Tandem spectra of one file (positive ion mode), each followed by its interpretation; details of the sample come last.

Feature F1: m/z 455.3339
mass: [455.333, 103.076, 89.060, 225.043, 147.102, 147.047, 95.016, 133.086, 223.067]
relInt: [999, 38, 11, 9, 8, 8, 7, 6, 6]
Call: Small ions: 103.076 C5H11O2+, 89.060 C4H9O2+. Often a marker: 89.060 (polyethylene glycol unit); isomers are possible. No formula scored well. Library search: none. RT 494 s.

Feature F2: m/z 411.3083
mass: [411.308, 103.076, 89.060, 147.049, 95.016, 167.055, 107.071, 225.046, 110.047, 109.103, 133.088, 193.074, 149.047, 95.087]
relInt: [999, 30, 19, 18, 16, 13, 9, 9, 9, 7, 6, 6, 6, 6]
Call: Small ions: 107.071 C4H11O3+, 103.076 C5H11O2+, 89.060 C4H9O2+. Often a marker: 89.060 (polyethylene glycol unit); isomers are possible. No formula scored well. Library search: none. RT 495 s.

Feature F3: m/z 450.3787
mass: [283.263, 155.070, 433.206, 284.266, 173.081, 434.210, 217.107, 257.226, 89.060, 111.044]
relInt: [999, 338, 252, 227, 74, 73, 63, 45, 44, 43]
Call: Ion formula probably C24H52NO6+. Much of the strong signal is not assigned to this ion. RT 496 s.

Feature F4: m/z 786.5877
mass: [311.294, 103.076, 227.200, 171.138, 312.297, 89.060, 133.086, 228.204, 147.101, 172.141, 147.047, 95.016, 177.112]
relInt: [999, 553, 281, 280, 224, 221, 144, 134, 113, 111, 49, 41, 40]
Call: Small ions: 103.076 C5H11O2+, 89.060 C4H9O2+. Often a marker: 89.060 (polyethylene glycol unit); isomers are possible. No formula scored well. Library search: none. RT 527 s.

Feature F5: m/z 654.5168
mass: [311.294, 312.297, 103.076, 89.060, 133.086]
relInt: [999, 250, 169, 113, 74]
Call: Likely CCCCCCCCCCCCCCCCCC(=O)OCCOCCOCCOCCOCCOCCOCCOCCO or a close isomer (C34H68O10, [M+NH4]+). Class: Fatty Acyls. RT 531 s.
Assigned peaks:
  103.076 C5H11O2+
  311.294 C20H39O2+
Candidates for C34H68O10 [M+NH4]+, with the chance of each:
  CCCCCCCCCCCCCCCCCC(=O)OCCOCCOCCOCCOCCOCCOCCOCCO (73%)
  other (27%)

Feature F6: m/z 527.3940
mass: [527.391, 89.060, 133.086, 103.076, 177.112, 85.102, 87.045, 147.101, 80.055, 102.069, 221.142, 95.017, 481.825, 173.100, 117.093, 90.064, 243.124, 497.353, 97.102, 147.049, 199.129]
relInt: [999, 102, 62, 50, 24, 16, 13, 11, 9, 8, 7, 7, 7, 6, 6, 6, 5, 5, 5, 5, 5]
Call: Ranked ion formulas (unconfirmed): C30H55O7+ 0.74. If right, neutral C30H54O7, [M+H]+. Under C30H55O7+: peaks explained: 243.124 C12H19O5+, 147.101 C7H15O3+, 103.076 C5H11O2+, 87.045 C4H7O2+, 85.102 C6H13+. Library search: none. RT 537 s.

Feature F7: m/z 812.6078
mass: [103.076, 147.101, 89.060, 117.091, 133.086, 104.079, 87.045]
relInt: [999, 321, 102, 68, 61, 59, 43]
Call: Small ions: 117.091 C6H13O2+, 103.076 C5H11O2+, 89.060 C4H9O2+. No formula scored well. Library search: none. RT 549 s.

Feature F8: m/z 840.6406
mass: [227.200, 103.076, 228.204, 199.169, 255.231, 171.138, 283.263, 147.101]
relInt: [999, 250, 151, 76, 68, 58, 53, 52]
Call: [M+NH4]+ of C44H86O13; a weak lead is CCCCCCCCCCCC(=O)OCCOCCOCCOCCOCCOCCOCCOCCOCCOCCOC(=O)CCCCCCCCCCC or something close to it. RT 581 s.
Assigned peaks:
  103.076 C5H11O2+
  147.101 C7H15O3+
  171.138 C10H19O2+
  199.169 C12H23O2+
  227.200 C14H27O2+
Candidates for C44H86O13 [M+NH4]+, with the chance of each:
  CCCCCCCCCCCC(=O)OCCOCCOCCOCCOCCOCCOCCOCCOCCOCCOC(=O)CCCCCCCCCCC (39%)
  CCCCCCCCCCCCCC(=O)OCCOCCOCCOCCOCCOCCOCCOCCOCCOCCOC(=O)CCCCCCCCC (in silico) (7%)
  other (54%)

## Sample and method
Organism: Homo sapiens
Mass spectrometer: Q Exactive
Preparation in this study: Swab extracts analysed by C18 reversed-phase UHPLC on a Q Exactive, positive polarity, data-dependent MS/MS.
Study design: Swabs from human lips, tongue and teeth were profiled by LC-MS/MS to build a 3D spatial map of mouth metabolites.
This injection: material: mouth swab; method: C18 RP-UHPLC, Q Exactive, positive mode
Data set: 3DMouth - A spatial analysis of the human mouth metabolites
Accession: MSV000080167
